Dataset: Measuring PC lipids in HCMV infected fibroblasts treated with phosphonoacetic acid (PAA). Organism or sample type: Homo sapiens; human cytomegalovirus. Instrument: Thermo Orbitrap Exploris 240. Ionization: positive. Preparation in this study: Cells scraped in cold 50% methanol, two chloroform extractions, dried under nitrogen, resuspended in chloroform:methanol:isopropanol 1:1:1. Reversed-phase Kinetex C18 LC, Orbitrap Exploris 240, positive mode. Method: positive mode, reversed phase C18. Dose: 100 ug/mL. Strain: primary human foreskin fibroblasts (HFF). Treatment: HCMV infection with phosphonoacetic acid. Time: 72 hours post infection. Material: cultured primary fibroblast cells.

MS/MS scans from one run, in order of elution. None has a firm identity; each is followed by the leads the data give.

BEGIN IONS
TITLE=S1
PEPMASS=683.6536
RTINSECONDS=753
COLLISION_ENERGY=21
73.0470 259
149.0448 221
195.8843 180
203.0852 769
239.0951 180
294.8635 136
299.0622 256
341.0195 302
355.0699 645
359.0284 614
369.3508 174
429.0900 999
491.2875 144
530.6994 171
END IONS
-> Likely siloxane background ion. This scan alone may not settle the call. (p = 0.93) The spectrum may be mixed.

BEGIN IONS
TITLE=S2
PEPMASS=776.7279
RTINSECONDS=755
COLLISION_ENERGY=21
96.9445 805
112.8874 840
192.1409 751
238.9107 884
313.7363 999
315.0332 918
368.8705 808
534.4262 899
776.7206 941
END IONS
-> Ion formula probably C51H95NNaO2+. This ion alone may not settle the call. Much of the strong signal is not assigned to this ion.

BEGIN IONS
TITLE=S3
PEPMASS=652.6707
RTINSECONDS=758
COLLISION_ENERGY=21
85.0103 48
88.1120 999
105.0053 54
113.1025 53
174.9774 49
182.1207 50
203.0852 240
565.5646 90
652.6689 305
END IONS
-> Candidate ion formulas, none certain: C41H86N3O2+ (51% of fragment height). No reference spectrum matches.

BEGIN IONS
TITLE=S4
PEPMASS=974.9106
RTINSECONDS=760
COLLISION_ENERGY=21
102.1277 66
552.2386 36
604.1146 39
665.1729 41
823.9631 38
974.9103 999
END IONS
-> Ion formula probably C62H120NO6+. This scan alone may not settle the call.

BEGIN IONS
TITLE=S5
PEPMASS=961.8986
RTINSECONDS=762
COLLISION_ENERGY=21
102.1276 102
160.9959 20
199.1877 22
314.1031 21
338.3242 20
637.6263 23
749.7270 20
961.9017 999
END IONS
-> Ion formula probably C61H118NO6+. What was isolated is the M+1 isotope of that ion. (p = 0.80)

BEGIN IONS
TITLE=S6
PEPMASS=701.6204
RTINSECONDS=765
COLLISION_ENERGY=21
333.2528 7
333.2764 92 C20H38NaO2+
369.3521 8 C27H45+
701.6202 999 precursor
END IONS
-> A weak lead: CE 20:1, C47H82O2, [M+Na]+. This ion alone may not settle the call. (p = 0.90)

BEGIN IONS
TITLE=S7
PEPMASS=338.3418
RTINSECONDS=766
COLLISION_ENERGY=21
83.0857 7 C6H11+
109.1013 6 C8H13+
111.1169 5 C8H15+
256.2635 74 C16H34NO+ loss of C6H10
303.3050 9 C22H39+ loss of H2O + NH3
321.3158 9 C22H41O+ loss of NH3
338.3418 999 precursor
END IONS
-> C22H44NO+; most likely C22H43NO as [M+H]+. No structure assigned. (p = 0.75).
Structure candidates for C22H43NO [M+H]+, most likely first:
- N-cyclohexylhexadecanamide, CCCCCCCCCCCCCCCC(=O)NC1CCCCC1, p=11%
- other, p=89%

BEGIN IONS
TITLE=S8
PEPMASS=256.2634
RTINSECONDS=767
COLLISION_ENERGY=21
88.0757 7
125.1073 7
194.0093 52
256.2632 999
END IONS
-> Composition C16H34NO+; not identified further. May be an in-source fragment.

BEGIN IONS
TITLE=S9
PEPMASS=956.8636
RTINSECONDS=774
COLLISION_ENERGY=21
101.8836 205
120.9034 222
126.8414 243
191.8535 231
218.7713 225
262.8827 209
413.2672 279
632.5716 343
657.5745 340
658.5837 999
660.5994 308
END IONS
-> Ion formula probably C61H114NO6+.

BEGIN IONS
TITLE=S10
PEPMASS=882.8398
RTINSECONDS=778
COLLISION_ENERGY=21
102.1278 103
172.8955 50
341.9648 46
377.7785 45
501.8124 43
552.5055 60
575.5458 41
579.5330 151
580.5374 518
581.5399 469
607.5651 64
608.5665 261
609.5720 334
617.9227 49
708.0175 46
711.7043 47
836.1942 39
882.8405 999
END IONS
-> Ion formula probably C55H110NO6+. What was isolated is the M+2 isotope of that ion.

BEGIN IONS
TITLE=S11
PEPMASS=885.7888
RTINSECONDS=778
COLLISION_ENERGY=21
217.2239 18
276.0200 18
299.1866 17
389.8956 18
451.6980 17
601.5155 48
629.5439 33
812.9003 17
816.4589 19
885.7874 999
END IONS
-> Composition C55H106NaO6+; not identified further. This ion alone may not settle the call.

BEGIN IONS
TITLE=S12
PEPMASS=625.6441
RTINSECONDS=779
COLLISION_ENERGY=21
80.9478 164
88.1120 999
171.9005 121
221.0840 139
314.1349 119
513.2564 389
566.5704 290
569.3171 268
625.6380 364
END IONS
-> No formula scored well. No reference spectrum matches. The spectrum may be mixed.

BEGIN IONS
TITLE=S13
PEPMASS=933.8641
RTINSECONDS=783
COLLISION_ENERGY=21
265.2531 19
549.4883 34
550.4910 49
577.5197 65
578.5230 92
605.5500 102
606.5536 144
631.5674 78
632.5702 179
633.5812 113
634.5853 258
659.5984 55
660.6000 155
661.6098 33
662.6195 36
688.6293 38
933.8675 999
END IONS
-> Ion formula probably C59H114NO6+. What was isolated is the M+1 isotope of that ion.

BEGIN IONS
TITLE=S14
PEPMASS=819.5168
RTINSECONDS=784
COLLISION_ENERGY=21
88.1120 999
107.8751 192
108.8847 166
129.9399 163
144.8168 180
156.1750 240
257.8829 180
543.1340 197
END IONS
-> No formula scored well. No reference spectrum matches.

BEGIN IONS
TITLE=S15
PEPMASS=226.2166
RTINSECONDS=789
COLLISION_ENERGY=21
66.0557 33
86.0965 81 C5H12N+
100.1120 55 C6H14N+
101.1154 30
106.8696 23
126.1279 95 C8H16N+
133.0899 25
154.1590 95 C10H20N+ loss of C4H8O
158.0046 27
172.8461 32
176.0391 26
213.7576 24
226.2167 999 precursor
END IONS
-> Ion formula probably C14H28NO+. (p = 0.70)

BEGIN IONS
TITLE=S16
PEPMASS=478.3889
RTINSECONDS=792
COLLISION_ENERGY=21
71.0856 69 C5H11+
88.1120 999 C5H14N+
478.3879 78 precursor
END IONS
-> Ion formula probably C29H52NO4+. (p = 0.74)

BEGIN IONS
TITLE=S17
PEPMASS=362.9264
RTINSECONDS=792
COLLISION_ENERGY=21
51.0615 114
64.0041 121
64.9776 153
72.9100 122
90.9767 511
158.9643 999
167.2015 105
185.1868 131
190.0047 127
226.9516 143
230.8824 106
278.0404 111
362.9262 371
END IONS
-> Likely salt cluster ion: C5HO6F6Na4+. (p = 0.96)

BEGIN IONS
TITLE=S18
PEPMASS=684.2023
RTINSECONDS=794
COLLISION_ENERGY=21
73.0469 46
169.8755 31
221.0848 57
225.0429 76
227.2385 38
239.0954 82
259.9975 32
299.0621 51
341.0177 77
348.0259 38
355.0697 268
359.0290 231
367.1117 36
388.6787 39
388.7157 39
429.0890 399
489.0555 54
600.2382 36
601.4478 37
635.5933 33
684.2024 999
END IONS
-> Likely siloxane background ion. (p = 0.95)

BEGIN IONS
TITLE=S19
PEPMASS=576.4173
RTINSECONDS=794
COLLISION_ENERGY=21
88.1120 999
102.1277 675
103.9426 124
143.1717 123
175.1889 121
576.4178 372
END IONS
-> Candidate ion formulas, none certain: C34H59NO4P+ (63% of fragment height). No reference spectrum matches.

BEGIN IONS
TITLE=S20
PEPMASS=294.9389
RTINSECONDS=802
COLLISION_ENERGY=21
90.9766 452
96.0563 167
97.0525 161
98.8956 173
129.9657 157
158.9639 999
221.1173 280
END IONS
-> Likely salt cluster ion: C4O4F6Na3+. (p = 0.95)

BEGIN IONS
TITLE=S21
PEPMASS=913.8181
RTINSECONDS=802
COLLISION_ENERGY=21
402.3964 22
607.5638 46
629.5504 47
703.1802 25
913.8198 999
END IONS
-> Composition C57H110NaO6+; not identified further. This ion alone may not settle the call.

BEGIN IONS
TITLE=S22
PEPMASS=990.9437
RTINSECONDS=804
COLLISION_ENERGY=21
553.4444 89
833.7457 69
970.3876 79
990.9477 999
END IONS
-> Ion formula probably C63H124NO6+. This scan alone may not settle the call.
